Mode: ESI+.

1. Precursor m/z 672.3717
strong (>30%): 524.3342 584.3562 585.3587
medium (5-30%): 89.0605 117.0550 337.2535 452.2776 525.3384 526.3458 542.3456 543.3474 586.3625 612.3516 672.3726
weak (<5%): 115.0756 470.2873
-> Likely formula C35H55NO10 ([M+Na]+, ion C35H55NNaO10+). Likely class: Steroids and steroid derivatives. Another ion of the same compound would help confirm this. RT 11.0 min.
Peak assignments: 672.3726 C35H55NNaO10+ precursor; 612.3516 C33H51NNaO8+; 584.3562 C32H51NNaO7+; 542.3456 C30H49NNaO6+; 452.2776 C26H39NNaO4+; 337.2535 C24H33O+; 117.0550 C5H9O3+; 115.0756 C6H11O2+

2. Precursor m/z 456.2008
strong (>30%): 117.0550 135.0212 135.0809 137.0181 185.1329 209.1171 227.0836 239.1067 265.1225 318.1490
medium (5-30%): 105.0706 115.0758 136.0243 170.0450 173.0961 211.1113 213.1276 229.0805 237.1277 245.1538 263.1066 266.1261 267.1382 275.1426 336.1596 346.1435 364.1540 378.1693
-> Probably not a sample metabolite as such: calcium adduct ion, CaC16H37N4O6Cl+. RT 11.0 min.

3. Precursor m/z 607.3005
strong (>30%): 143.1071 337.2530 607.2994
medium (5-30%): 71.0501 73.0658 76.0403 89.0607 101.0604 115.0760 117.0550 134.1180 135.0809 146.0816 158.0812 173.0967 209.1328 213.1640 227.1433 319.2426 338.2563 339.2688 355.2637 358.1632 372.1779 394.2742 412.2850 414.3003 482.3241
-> Fragments with one fitting formula: 146.0816 C6H12NO3+, 134.1180 C6H16NO2+, 117.0550 C5H9O3+, 115.0760 C6H11O2+, 101.0604 C5H9O2+, 89.0607 C4H9O2+, 76.0403 C2H6NO2+, 73.0658 C4H9O+, 71.0501 C4H7O+. Commonly read as 89.0607 (polyethylene glycol unit), though other structures fit. No formula scored well. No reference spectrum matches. RT 11.1 min.

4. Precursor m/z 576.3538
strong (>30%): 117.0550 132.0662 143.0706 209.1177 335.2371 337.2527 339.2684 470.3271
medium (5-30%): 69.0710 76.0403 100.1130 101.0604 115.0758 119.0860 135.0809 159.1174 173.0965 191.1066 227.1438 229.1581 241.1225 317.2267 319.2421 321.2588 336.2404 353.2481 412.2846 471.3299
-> Ranked ion formulas (unconfirmed): C32H50NO8+, score 0.68. Assuming C32H50NO8+: fragments: 470.3271 C29H44NO4+, 412.2846 C26H38NO3+, 353.2481 C24H33O2+, 339.2684 C24H35O+, 337.2527 C24H33O+, 335.2371 C24H31O+, 321.2588 C24H33+, 319.2421 C24H31+, 241.1225 C16H17O2+, 227.1438 C16H19O+, 209.1177 C12H17O3+, 191.1066 C12H15O2+, 173.0965 C12H13O+, 159.1174 C12H15+, 135.0809 C9H11O+, 119.0860 C9H11+, 117.0550 C5H9O3+, 115.0758 C6H11O2+, 101.0604 C5H9O2+, 69.0710 C5H9+. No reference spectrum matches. RT 11.1 min.

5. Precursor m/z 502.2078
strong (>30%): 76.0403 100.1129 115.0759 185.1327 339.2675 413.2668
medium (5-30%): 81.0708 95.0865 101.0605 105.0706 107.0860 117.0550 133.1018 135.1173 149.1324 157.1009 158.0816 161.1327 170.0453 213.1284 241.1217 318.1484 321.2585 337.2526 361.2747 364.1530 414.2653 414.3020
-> Likely formula C26H31NO9 ([M+H]+, ion C26H32NO9+). RT 11.1 min.
Peak assignments: 364.1530 C19H24O7+•; 318.1484 C21H20NO2+; 213.1284 C15H17O+; 185.1327 C14H17+; 170.0453 C7H8NO4+; 161.1327 C12H17+; 158.0816 C7H12NO3+; 157.1009 C12H13+; 149.1324 C11H17+; 135.1173 C10H15+; 133.1018 C10H13+; 117.0550 C5H9O3+; 115.0759 C6H11O2+; 107.0860 C8H11+; 105.0706 C8H9+; 101.0605 C5H9O2+; 100.1129 C6H14N+; 95.0865 C7H11+; 81.0708 C6H9+; 76.0403 C2H6NO2+

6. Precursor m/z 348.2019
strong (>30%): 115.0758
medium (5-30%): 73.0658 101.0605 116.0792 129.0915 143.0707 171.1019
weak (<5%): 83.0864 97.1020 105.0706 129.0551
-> Likely formula C16H26O7 ([M+NH4]+, ion C16H30NO7+). RT 11.1 min.
Peak assignments: 171.1019 C9H15O3+; 129.0915 C7H13O2+; 129.0551 C6H9O3+; 115.0758 C6H11O2+; 105.0706 C8H9+; 101.0605 C5H9O2+; 97.1020 C7H13+; 73.0658 C4H9O+

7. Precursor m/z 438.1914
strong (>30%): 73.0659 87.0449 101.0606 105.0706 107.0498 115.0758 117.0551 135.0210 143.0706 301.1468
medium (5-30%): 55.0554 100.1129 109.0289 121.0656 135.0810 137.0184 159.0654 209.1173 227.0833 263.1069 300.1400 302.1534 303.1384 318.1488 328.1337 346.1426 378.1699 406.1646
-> Likely formula C25H27NO6 ([M+H]+, ion C25H28NO6+). A better scan would help confirm this. RT 11.1 min.
Peak assignments: 406.1646 C24H24NO5+; 378.1699 C23H24NO4+; 346.1426 C19H22O6+•; 328.1337 C22H18NO2+; 318.1488 C21H20NO2+; 303.1384 C21H19O2+; 302.1534 C21H20NO+; 301.1468 C21H19NO+•; 300.1400 C21H18NO+; 263.1069 C18H15O2+; 209.1173 C12H17O3+; 159.0654 C7H11O4+; 135.0810 C9H11O+; 121.0656 C8H9O+; 117.0551 C5H9O3+; 115.0758 C6H11O2+; 109.0289 C6H5O2+; 107.0498 C7H7O+; 105.0706 C8H9+; 101.0606 C5H9O2+; 100.1129 C6H14N+; 87.0449 C4H7O2+; 73.0659 C4H9O+; 55.0554 C4H7+

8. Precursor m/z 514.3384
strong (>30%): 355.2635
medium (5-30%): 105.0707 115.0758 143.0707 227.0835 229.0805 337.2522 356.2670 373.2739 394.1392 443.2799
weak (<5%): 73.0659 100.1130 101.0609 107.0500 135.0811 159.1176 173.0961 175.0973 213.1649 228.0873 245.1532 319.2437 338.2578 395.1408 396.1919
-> Likely formula C27H44O8 ([M+NH4]+, ion C27H48NO8+). Likely class: Steroids and steroid derivatives. RT 11.1 min.
Peak assignments: 443.2799 C27H39O5+; 373.2739 C24H37O3+; 355.2635 C24H35O2+; 337.2522 C24H33O+; 245.1532 C16H21O2+; 173.0961 C12H13O+; 135.0811 C9H11O+; 115.0758 C6H11O2+; 105.0707 C8H9+; 73.0659 C4H9O+
Candidates for C27H44O8 [M+NH4]+, with the chance of each: CC(CCC(=O)OC(=O)C(O)CO)C1CCC2C3C(O)CC4CC(O)CCC4(C)C3CC(O)C12C 9%; CC(CCC(=O)O)C1CCC2C3C(O)CC4CC(OC(=O)OCCO)CCC4(C)C3CC(O)C12C (in silico) 4%; other 87%

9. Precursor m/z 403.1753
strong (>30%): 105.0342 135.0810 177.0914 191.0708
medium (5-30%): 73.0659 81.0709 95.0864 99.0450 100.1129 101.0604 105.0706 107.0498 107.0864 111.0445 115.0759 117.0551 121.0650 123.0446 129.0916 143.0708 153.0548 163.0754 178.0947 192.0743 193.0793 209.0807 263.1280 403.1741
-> Likely formula C22H26O7 ([M+H]+, ion C22H27O7+). RT 11.1 min.
Peak assignments: 403.1741 C22H27O7+ precursor; 263.1280 C15H19O4+; 209.0807 C11H13O4+; 191.0708 C11H11O3+; 177.0914 C11H13O2+; 163.0754 C10H11O2+; 153.0548 C8H9O3+; 135.0810 C9H11O+; 129.0916 C7H13O2+; 123.0446 C7H7O2+; 121.0650 C8H9O+; 117.0551 C5H9O3+; 115.0759 C6H11O2+; 111.0445 C6H7O2+; 107.0864 C8H11+; 107.0498 C7H7O+; 105.0706 C8H9+; 105.0342 C7H5O+; 101.0604 C5H9O2+; 99.0450 C5H7O2+; 95.0864 C7H11+; 81.0709 C6H9+; 73.0659 C4H9O+

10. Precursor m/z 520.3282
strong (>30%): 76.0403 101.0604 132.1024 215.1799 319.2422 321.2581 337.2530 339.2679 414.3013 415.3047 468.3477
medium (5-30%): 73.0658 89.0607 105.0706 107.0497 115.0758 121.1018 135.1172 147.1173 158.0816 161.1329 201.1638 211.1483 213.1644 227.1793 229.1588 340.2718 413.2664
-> Likely formula C29H45NO7 ([M+H]+, ion C29H46NO7+). RT 11.1 min.
Peak assignments: 414.3013 C26H40NO3+; 339.2679 C24H35O+; 337.2530 C24H33O+; 321.2581 C24H33+; 229.1588 C16H21O+; 227.1793 C17H23+; 215.1799 C16H23+; 213.1644 C16H21+; 211.1483 C16H19+; 201.1638 C15H21+; 161.1329 C12H17+; 158.0816 C7H12NO3+; 147.1173 C11H15+; 135.1172 C10H15+; 132.1024 C6H14NO2+; 121.1018 C9H13+; 115.0758 C6H11O2+; 107.0497 C7H7O+; 105.0706 C8H9+; 101.0604 C5H9O2+; 76.0403 C2H6NO2+; 73.0658 C4H9O+
Candidates for C29H45NO7 [M+H]+, with the chance of each: CC(=O)C(=O)OC1CCC2(C)C(CCC3C2CC(O)C2(C)C(C(C)CCC(=O)NCC(=O)O)CCC32)C1 (in silico) 10%; other 90%

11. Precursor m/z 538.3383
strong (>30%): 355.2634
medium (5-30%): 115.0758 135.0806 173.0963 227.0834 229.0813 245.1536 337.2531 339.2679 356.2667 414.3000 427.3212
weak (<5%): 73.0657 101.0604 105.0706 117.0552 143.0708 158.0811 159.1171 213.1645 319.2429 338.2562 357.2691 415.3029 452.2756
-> Ion formula probably C29H48NO8+. RT 11.1 min.
Peak assignments: 427.3212 C28H43O3+; 414.3000 C26H40NO3+; 355.2634 C24H35O2+; 339.2679 C24H35O+; 245.1536 C16H21O2+; 213.1645 C16H21+; 173.0963 C12H13O+; 135.0806 C9H11O+; 115.0758 C6H11O2+; 105.0706 C8H9+

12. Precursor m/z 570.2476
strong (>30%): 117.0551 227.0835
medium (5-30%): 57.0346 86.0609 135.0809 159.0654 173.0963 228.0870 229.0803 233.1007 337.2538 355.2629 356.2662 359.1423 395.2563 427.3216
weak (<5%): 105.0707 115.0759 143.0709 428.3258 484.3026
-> Fragments with one fitting formula: 117.0551 C5H9O3+, 86.0609 C4H8NO+, 57.0346 C3H5O+. Ranked ion formulas (unconfirmed): C26H40N3O9S+, score 0.09. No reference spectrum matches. RT 11.1 min.

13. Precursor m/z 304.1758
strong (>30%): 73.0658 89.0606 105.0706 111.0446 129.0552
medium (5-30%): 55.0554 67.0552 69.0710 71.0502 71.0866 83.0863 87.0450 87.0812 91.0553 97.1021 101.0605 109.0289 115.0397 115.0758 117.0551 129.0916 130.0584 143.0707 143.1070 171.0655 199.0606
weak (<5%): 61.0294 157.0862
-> Likely formula C14H22O6 ([M+NH4]+, ion C14H26NO6+). RT 11.1 min.
Peak assignments: 171.0655 C8H11O4+; 157.0862 C8H13O3+; 143.1070 C8H15O2+; 129.0916 C7H13O2+; 129.0552 C6H9O3+; 117.0551 C5H9O3+; 115.0758 C6H11O2+; 115.0397 C5H7O3+; 111.0446 C6H7O2+; 109.0289 C6H5O2+; 105.0706 C8H9+; 101.0605 C5H9O2+; 97.1021 C7H13+; 91.0553 C7H7+; 89.0606 C4H9O2+; 87.0812 C5H11O+; 87.0450 C4H7O2+; 83.0863 C6H11+; 73.0658 C4H9O+; 71.0866 C5H11+; 71.0502 C4H7O+; 69.0710 C5H9+; 67.0552 C5H7+; 61.0294 C2H5O2+; 55.0554 C4H7+

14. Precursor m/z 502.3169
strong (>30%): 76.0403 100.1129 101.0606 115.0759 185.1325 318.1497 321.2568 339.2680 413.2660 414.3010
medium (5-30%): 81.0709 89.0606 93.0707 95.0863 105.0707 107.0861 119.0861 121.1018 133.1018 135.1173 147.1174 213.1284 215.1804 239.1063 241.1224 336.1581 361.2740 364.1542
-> Ion formula probably C29H44NO6+. Another ion of the same compound would help confirm this. RT 11.2 min.
Peak assignments: 414.3010 C26H40NO3+; 361.2740 C23H37O3+; 339.2680 C24H35O+; 336.1581 C18H24O6+•; 241.1224 C16H17O2+; 239.1063 C16H15O2+; 215.1804 C16H23+; 213.1284 C15H17O+; 185.1325 C14H17+; 147.1174 C11H15+; 135.1173 C10H15+; 133.1018 C10H13+; 121.1018 C9H13+; 119.0861 C9H11+; 115.0759 C6H11O2+; 107.0861 C8H11+; 105.0707 C8H9+; 101.0606 C5H9O2+; 100.1129 C6H14N+; 95.0863 C7H11+; 93.0707 C7H9+; 81.0709 C6H9+; 76.0403 C2H6NO2+

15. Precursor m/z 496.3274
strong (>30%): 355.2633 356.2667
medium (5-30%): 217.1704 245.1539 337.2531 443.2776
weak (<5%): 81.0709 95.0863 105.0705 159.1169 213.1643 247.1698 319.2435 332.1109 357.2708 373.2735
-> [M+NH4]+ of C27H42O7; a weak lead is CC(=O)C(=O)OC1CCC2(C)C(C1)CC(O)C1C2CC(O)C2(C)C(C(C)CCC(=O)O)CCC12 or something close to it. Likely class: Steroids and steroid derivatives. RT 11.2 min.
Peak assignments: 355.2633 C24H35O2+; 337.2531 C24H33O+; 319.2435 C24H31+; 245.1539 C16H21O2+
Candidates for C27H42O7 [M+NH4]+, with the chance of each: CC(=O)C(=O)OC1CCC2(C)C(C1)CC(O)C1C2CC(O)C2(C)C(C(C)CCC(=O)O)CCC12 36%; COC(=O)CCC(C)C1CCC2C3C(OC=O)CC4CC(O)CCC4(C)C3CC(OC=O)C12C 3%; other 61%

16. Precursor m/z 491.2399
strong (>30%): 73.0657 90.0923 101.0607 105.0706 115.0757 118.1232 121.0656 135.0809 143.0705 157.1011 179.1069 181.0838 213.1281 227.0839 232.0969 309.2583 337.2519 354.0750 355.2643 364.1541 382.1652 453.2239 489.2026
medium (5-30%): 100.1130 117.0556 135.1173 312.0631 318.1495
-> Likely formula C25H31NO8 ([M+NH4]+, ion C25H35N2O8+). A better scan would help confirm this. RT 11.2 min.
Peak assignments: 453.2239 C22H33N2O8+; 382.1652 C22H24NO5+; 364.1541 C22H22NO4+; 355.2643 C24H35O2+; 309.2583 C23H33+; 232.0969 C13H14NO3+; 213.1281 C15H17O+; 179.1069 C11H15O2+; 157.1011 C12H13+; 135.1173 C10H15+; 135.0809 C9H11O+; 121.0656 C8H9O+; 118.1232 C6H16NO+; 117.0556 C5H9O3+; 115.0757 C6H11O2+; 105.0706 C8H9+; 101.0607 C5H9O2+; 100.1130 C6H14N+; 90.0923 C4H12NO+; 73.0657 C4H9O+

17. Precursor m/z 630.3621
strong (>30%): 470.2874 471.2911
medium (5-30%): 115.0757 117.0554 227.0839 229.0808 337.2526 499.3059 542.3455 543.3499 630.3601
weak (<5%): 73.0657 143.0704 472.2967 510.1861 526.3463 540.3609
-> Likely formula C33H53NO9 ([M+Na]+, ion C33H53NNaO9+). Another ion of the same compound would help confirm this. RT 11.2 min.
Peak assignments: 630.3601 C33H53NNaO9+ precursor; 542.3455 C30H49NNaO6+; 117.0554 C5H9O3+; 115.0757 C6H11O2+

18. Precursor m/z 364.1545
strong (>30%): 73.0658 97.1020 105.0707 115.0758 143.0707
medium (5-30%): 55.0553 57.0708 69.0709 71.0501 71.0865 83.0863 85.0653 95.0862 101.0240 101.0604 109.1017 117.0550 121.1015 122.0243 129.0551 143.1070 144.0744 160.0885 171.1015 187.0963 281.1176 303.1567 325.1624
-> Ion formula probably C22H22NO4+. A better scan would help confirm this. RT 11.2 min.
Peak assignments: 281.1176 C18H17O3+; 187.0963 C9H15O4+; 171.1015 C9H15O3+; 160.0885 C11H12O+•; 143.1070 C8H15O2+; 129.0551 C6H9O3+; 122.0243 C6H4NO2+; 121.1015 C9H13+; 117.0550 C5H9O3+; 115.0758 C6H11O2+; 109.1017 C8H13+; 105.0707 C8H9+; 101.0604 C5H9O2+; 101.0240 C4H5O3+; 97.1020 C7H13+; 95.0862 C7H11+; 85.0653 C5H9O+; 83.0863 C6H11+; 73.0658 C4H9O+; 71.0865 C5H11+; 71.0501 C4H7O+; 69.0709 C5H9+; 57.0708 C4H9+; 55.0553 C4H7+

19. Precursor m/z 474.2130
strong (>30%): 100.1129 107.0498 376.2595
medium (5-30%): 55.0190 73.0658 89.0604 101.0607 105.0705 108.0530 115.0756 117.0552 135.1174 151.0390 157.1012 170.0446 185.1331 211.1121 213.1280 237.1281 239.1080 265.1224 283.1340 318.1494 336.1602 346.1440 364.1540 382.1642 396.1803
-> Likely formula C25H31NO8 ([M+H]+, ion C25H32NO8+). A better scan would help confirm this. RT 11.2 min.
Peak assignments: 396.1803 C23H26NO5+; 364.1540 C22H22NO4+; 346.1440 C22H20NO3+; 336.1602 C21H22NO3+; 283.1340 C18H19O3+; 265.1224 C18H17O2+; 239.1080 C16H15O2+; 237.1281 C17H17O+; 213.1280 C15H17O+; 211.1121 C15H15O+; 185.1331 C14H17+; 170.0446 C7H8NO4+; 157.1012 C12H13+; 151.0390 C8H7O3+; 135.1174 C10H15+; 117.0552 C5H9O3+; 115.0756 C6H11O2+; 107.0498 C7H7O+; 105.0705 C8H9+; 101.0607 C5H9O2+; 100.1129 C6H14N+; 89.0604 C4H9O2+; 73.0658 C4H9O+; 55.0190 C3H3O+

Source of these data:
Organism: Fusarium fujikuroi
Mass spectrometer: Q Exactive
Study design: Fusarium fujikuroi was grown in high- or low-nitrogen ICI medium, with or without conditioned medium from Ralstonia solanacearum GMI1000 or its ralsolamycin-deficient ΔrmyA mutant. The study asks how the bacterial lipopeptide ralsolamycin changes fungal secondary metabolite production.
Treatment: unconditioned medium control
Material: culture extract
Medium: high-nitrogen ICI medium (60 mM NH4NO3)
Dataset: Fusarium
Tags: Co-Culture 10% ICI 100% ICI
